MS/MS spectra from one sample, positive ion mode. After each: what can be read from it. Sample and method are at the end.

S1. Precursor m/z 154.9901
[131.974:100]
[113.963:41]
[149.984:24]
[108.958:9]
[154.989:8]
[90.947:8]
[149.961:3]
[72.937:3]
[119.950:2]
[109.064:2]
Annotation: Likely inorganic or metal-containing ion. It comes off at 2.4 min.

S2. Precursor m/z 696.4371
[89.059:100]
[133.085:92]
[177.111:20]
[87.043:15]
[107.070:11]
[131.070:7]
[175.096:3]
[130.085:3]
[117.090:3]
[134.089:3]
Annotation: [M+NH4]+ of C30H62O16, probably HO-PEG15-OH, OCCOCCOCCOCCOCCOCCOCCOCCOCCOCCOCCOCCOCCOCCOCCO. Class: Organooxygen compounds. It comes off at 4.5 min.
Candidates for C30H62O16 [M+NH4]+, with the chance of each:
- HO-PEG15-OH, OCCOCCOCCOCCOCCOCCOCCOCCOCCOCCOCCOCCOCCOCCOCCO (0.89)
- not listed (0.11)
Peak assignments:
- 87.043 C4H7O2+
- 89.059 C4H9O2+ (piece *CCOCCO)
- 107.070 C4H11O3+ (piece *OCCOCCO)
- 131.070 C6H11O3+
- 177.111 C8H17O4+ (piece *CCOCCOCCOCCO)

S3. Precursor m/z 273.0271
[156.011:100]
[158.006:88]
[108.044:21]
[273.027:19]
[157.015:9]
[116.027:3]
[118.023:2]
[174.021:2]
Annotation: [M+H]+ of C9H10N4O2S2, probably sulfamethizole, Cc1nnc(NS(=O)(=O)c2ccc(N)cc2)s1. The selected precursor is its M+2 isotope peak. It comes off at 3.8 min.

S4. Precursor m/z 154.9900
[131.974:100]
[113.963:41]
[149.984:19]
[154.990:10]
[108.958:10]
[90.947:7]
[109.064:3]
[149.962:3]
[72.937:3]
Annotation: Likely inorganic or metal-containing ion. It comes off at 3.9 min.

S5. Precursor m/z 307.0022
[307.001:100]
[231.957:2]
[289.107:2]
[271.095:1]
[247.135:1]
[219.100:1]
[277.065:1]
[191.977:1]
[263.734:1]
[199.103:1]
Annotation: Composition C10H9ClN4NaO2S+; not identified further. Another ion of the same compound would help confirm this. It comes off at 4.4 min.

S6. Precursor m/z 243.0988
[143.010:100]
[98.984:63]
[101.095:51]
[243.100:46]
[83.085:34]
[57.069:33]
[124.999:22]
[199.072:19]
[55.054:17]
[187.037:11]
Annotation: [M+H]+ of C8H19O6P; best candidate, uncertain: 2-butoxyethyl 2-hydroxyethyl hydrogen phosphate, CCCCOCCOP(=O)(O)OCCO. Class: Organic phosphoric acids and derivatives. It comes off at 3.0 min.
Candidates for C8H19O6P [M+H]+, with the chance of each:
- 2-butoxyethyl 2-hydroxyethyl hydrogen phosphate, CCCCOCCOP(=O)(O)OCCO (0.69)
- 2-(2-butoxyethoxy)ethyl dihydrogen phosphate, CCCCOCCOCCOP(=O)(O)O (0.05)
- not listed (0.26)
Peak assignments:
- 55.054 C4H7+
- 57.069 C4H9+
- 83.085 C6H11+
- 98.984 H4O4P+
- 101.095 C6H13O+
- 124.999 C2H6O4P+
- 143.010 C2H8O5P+
- 199.072 C6H16O5P+
- 243.100 precursor

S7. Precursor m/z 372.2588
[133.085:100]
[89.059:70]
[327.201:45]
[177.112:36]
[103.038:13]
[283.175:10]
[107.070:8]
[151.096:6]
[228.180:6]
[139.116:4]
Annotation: C16H38NO8+; most likely C16H34O8 as [M+NH4]+. No structure assigned. Class: Organooxygen compounds. It comes off at 3.0 min.
Candidates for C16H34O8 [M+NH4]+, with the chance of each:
- CCOCCOCCOCCOCCOCCOCCOCCO (0.30)
- CCC(O)COCCOCCOCCOCCOCCOCCO (0.05)
- not listed (0.65)
Peak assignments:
- 89.059 C4H9O2+
- 103.038 C4H7O3+
- 107.070 C4H11O3+
- 151.096 C6H15O4+
- 177.112 C8H17O4+
- 327.201 C14H31O8+

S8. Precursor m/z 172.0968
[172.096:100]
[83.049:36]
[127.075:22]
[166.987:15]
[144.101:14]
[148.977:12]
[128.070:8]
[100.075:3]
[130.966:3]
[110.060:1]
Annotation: Ion formula probably C8H14NO3+. It comes off at 3.3 min.
Candidates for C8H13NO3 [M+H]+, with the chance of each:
- 1,4-dioxa-8-azaspiro[4.5]decane-8-carbaldehyde, O=CN1CCC2(CC1)OCCO2 (0.30)
- not listed (0.70)
Peak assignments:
- 83.049 C5H7O+
- 100.075 C5H10NO+
- 127.075 C7H11O2+
- 128.070 C6H10NO2+
- 144.101 C7H14NO2+
- 172.096 precursor

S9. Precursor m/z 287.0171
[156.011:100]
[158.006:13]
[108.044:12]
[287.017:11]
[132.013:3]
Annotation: Tentatively Sulfachloropyridazine, Nc1ccc(S(=O)(=O)Nc2ccc(Cl)nn2)cc1 or a related isomer (C10H9ClN4O2S, [M+H]+). The selected precursor is its M+2 isotope peak. It comes off at 4.2 min.

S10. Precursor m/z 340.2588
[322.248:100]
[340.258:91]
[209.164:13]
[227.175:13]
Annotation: [M+H]+ of C18H33N3O3, probably O=C1CCCCCNC(=O)CCCCCNC(=O)CCCCCN1. Class: Lactams. It comes off at 3.5 min.
Candidates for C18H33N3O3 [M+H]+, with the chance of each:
- O=C1CCCCCNC(=O)CCCCCNC(=O)CCCCCN1 (0.75)
- not listed (0.25)
Peak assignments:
- 209.164 C12H21N2O+
- 227.175 C12H23N2O2+
- 322.248 C18H32N3O2+
- 340.258 precursor

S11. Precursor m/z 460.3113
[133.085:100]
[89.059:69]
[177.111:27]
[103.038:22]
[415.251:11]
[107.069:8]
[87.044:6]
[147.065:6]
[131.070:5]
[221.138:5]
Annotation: [M+NH4]+ of C20H42O10; best candidate, uncertain: PEG-10EO, CCOCCOCCOCCOCCOCCOCCOCCOCCOCCO. Class: Organooxygen compounds. It comes off at 3.6 min.
Candidates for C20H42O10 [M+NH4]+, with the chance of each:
- PEG-10EO, CCOCCOCCOCCOCCOCCOCCOCCOCCOCCO (0.53)
- not listed (0.47)
Peak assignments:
- 87.044 C4H7O2+
- 89.059 C4H9O2+
- 103.038 C4H7O3+
- 107.069 C4H11O3+
- 131.070 C6H11O3+
- 147.065 C6H11O4+
- 177.111 C8H17O4+
- 221.138 C10H21O5+
- 415.251 C18H39O10+

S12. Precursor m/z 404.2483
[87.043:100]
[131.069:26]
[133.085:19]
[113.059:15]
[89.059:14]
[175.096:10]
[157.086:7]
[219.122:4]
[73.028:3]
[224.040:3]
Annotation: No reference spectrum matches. Formula: undetermined. By mass alone: 131.069 C6H11O3+, 113.059 C6H9O2+, 89.059 C4H9O2+, 87.043 C4H7O2+. It comes off at 3.2 min.

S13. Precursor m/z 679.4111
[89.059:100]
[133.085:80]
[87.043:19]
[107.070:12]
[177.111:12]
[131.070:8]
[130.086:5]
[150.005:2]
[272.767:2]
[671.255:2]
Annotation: [M+H]+ of C30H62O16, probably HO-PEG15-OH, OCCOCCOCCOCCOCCOCCOCCOCCOCCOCCOCCOCCOCCOCCOCCO. Class: Organooxygen compounds. It comes off at 4.6 min.
Candidates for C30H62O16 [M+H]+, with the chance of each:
- HO-PEG15-OH, OCCOCCOCCOCCOCCOCCOCCOCCOCCOCCOCCOCCOCCOCCOCCO (0.85)
- not listed (0.15)
Peak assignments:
- 87.043 C4H7O2+
- 89.059 C4H9O2+ (piece *CCOCCO)
- 107.070 C4H11O3+ (piece *OCCOCCO)
- 131.070 C6H11O3+
- 177.111 C8H17O4+ (piece *CCOCCOCCOCCO)

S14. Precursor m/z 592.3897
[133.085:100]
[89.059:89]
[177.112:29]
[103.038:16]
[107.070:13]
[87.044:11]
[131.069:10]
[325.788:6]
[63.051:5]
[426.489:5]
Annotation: C26H58NO13+; most likely C26H54O13 as [M+NH4]+. No structure assigned. Class: Organooxygen compounds. It comes off at 4.2 min.
Candidates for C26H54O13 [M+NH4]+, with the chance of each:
- CCOCCOCCOCCOCCOCCOCCOCCOCCOCCOCCOCCOCCO (0.16)
- OCCOCCOCCOCCOCCOCCCCOCCOCCOCCOCCOCCOCCO (0.09)
- not listed (0.75)
Peak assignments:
- 87.044 C4H7O2+
- 89.059 C4H9O2+
- 103.038 C4H7O3+
- 107.070 C4H11O3+
- 131.069 C6H11O3+
- 177.112 C8H17O4+

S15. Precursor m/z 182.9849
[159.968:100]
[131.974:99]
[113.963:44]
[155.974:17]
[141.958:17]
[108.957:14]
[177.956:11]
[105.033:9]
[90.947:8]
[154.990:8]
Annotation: Likely inorganic or metal-containing ion. It comes off at 3.2 min.

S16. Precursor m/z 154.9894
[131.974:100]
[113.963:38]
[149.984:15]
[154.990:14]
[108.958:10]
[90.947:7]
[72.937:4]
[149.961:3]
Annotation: Likely inorganic or metal-containing ion. It comes off at 4.8 min.

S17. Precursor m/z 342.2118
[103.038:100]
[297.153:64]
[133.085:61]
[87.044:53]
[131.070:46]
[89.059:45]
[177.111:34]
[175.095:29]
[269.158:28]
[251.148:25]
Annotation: Tentatively CCOC(=O)COCCOCCOCCOCCOCCO or a related isomer (C14H28O8, [M+NH4]+). It comes off at 2.9 min.
Candidates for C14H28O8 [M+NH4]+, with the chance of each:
- CCOC(=O)COCCOCCOCCOCCOCCO (0.42)
- not listed (0.58)
Peak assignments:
- 87.044 C4H7O2+
- 89.059 C4H9O2+
- 103.038 C4H7O3+
- 131.070 C6H11O3+
- 175.095 C8H15O4+
- 177.111 C8H17O4+
- 251.148 C11H23O6+
- 269.158 C11H25O7+
- 297.153 C12H25O8+

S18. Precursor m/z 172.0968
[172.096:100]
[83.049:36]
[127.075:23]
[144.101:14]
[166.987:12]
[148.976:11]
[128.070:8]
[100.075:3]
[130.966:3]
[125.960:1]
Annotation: C8H14NO3+; most likely C8H13NO3 as [M+H]+. No structure assigned. It comes off at 4.0 min.
Candidates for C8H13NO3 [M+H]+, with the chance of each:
- 1,4-dioxa-8-azaspiro[4.5]decane-8-carbaldehyde, O=CN1CCC2(CC1)OCCO2 (0.22)
- 1,4-dioxa-9-azaspiro[4.5]decane-9-carbaldehyde, O=CN1CCCC2(C1)OCCO2 (0.07)
- not listed (0.71)
Peak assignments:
- 83.049 C5H7O+
- 100.075 C5H10NO+
- 127.075 C7H11O2+
- 128.070 C6H10NO2+
- 144.101 C7H14NO2+
- 172.096 precursor

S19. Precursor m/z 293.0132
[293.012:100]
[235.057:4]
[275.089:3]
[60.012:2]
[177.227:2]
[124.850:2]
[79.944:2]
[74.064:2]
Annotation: Composition C9H10N4NaO2S2+; not identified further. Another ion of the same compound would help confirm this. It comes off at 3.5 min.

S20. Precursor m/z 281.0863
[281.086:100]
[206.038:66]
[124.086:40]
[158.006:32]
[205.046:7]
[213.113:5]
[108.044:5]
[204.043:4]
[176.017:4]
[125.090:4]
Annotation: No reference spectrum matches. Formula: undetermined. By mass alone: 124.086 C6H10N3+, 108.044 C6H6NO+. It comes off at 3.6 min.

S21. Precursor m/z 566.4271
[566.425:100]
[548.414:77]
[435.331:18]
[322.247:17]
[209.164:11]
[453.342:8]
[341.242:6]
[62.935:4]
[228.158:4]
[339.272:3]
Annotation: C30H56N5O5+; most likely C30H55N5O5 as [M+H]+. No structure assigned. It comes off at 4.4 min.
Candidates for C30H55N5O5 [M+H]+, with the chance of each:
- O=C1CCCCCNC(=O)CCCCCNC(=O)CCCCCNC(=O)CCCCCNC(=O)CCCCCN1 (0.45)
- not listed (0.55)
Peak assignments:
- 209.164 C12H21N2O+
- 228.158 C12H22NO3+
- 322.247 C18H32N3O2+
- 339.272 C18H35N4O2+
- 341.242 C18H33N2O4+
- 435.331 C24H43N4O3+
- 453.342 C24H45N4O4+
- 548.414 C30H54N5O4+
- 566.425 precursor

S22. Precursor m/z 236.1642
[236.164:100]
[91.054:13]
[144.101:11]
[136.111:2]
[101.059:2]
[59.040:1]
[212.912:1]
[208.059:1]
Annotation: C14H22NO2+; most likely C14H22NO2 as [M]+. No structure assigned. It comes off at 2.7 min.
Candidates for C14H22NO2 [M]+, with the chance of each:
- C[N+](C)(CCCCC(=O)O)Cc1ccccc1 (in silico) (0.17)
- not listed (0.83)
Peak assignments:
- 91.054 C7H7+
- 101.059 C5H9O2+
- 136.111 C9H14N+
- 144.101 C7H14NO2+
- 236.164 precursor

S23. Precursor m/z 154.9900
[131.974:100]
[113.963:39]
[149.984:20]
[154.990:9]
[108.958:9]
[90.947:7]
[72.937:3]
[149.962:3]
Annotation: Likely inorganic or metal-containing ion. It comes off at 3.2 min.

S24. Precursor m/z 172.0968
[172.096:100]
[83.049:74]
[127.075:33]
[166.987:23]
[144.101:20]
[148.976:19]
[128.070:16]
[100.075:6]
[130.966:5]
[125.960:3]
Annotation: Ion formula probably C8H14NO3+. It comes off at 4.9 min.
Candidates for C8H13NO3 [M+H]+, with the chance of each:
- 1,4-dioxa-8-azaspiro[4.5]decane-8-carbaldehyde, O=CN1CCC2(CC1)OCCO2 (0.30)
- not listed (0.70)
Peak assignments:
- 83.049 C5H7O+
- 100.075 C5H10NO+
- 127.075 C7H11O2+
- 128.070 C6H10NO2+
- 144.101 C7H14NO2+
- 172.096 precursor

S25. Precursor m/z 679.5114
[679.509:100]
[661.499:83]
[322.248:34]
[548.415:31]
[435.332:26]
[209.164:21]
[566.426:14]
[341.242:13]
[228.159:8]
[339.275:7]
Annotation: Ion formula probably C36H67N6O6+. It comes off at 4.7 min.
Peak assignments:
- 209.164 C12H21N2O+
- 228.159 C12H22NO3+
- 322.248 C18H32N3O2+
- 435.332 C24H43N4O3+
- 548.415 C30H54N5O4+
- 566.426 C30H56N5O5+
- 661.499 C36H65N6O5+
- 679.509 precursor

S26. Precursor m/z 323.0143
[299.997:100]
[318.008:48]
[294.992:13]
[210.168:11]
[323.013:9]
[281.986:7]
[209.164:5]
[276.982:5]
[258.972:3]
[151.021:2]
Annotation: Likely iron adduct ion: FeC12H15N2O3S+. It comes off at 3.4 min.

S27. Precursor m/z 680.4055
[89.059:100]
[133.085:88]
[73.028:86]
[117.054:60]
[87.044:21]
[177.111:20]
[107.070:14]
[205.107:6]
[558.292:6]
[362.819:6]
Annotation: C29H62NO16+; most likely C29H58O16 as [M+NH4]+. No structure assigned. Class: Carboxylic acids and derivatives. It comes off at 5.0 min.
Candidates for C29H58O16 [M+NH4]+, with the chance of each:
- O=COCCOCCOCCOCCOCCOCCOCCOCCOCCOCCOCCOCCOCCOCCO (in silico) (0.18)
- O=C(O)CCOCCOCCOCCOCCOCCOCCOCCOCCOCCOCCOCCOCCOCCO (0.07)
- COC(=O)COCCOCCOCCOCCOCCOCCOCCOCCOCCOCCOCCOCCOCCO (0.04)
- not listed (0.71)
Peak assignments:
- 73.028 C3H5O2+
- 87.044 C4H7O2+
- 89.059 C4H9O2+
- 107.070 C4H11O3+
- 117.054 C5H9O3+
- 177.111 C8H17O4+
- 205.107 C9H17O5+

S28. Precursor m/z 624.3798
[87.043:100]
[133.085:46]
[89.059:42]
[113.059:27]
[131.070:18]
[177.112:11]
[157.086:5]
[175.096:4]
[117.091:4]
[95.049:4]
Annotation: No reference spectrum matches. Formula: undetermined. By mass alone: 131.070 C6H11O3+, 113.059 C6H9O2+, 89.059 C4H9O2+, 87.043 C4H7O2+. Commonly read as 89.059 (polyethylene glycol unit), though other structures fit. It comes off at 4.1 min.

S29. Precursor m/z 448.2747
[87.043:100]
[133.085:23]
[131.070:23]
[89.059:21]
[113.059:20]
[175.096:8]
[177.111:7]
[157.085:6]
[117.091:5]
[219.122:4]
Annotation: Ion formula probably C18H42NO11+. It comes off at 3.4 min.
Peak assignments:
- 87.043 C4H7O2+
- 89.059 C4H9O2+
- 113.059 C6H9O2+
- 117.091 C6H13O2+
- 131.070 C6H11O3+
- 157.085 C8H13O3+
- 175.096 C8H15O4+
- 177.111 C8H17O4+
- 219.122 C10H19O5+

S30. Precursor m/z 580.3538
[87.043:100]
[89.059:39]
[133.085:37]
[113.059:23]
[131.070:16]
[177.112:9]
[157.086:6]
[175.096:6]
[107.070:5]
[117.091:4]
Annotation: Ion formula probably C24H54NO14+. Class: Organooxygen compounds. It comes off at 4.0 min.
Candidates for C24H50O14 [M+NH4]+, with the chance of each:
- OCCOCCOCCOCCOCCOCCOCCOCCOCCOCCOCCOCCOO (0.20)
- OCCOCCOCCOCCOCCOCCOOCCOCCOCCOCCOCCOCCO (0.04)
- not listed (0.76)
Peak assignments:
- 87.043 C4H7O2+
- 89.059 C4H9O2+
- 107.070 C4H11O3+
- 113.059 C6H9O2+
- 117.091 C6H13O2+
- 131.070 C6H11O3+
- 157.086 C8H13O3+
- 175.096 C8H15O4+
- 177.112 C8H17O4+

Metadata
Acquired on: LTQ Orbitrap Elite
Run type: blank
Method: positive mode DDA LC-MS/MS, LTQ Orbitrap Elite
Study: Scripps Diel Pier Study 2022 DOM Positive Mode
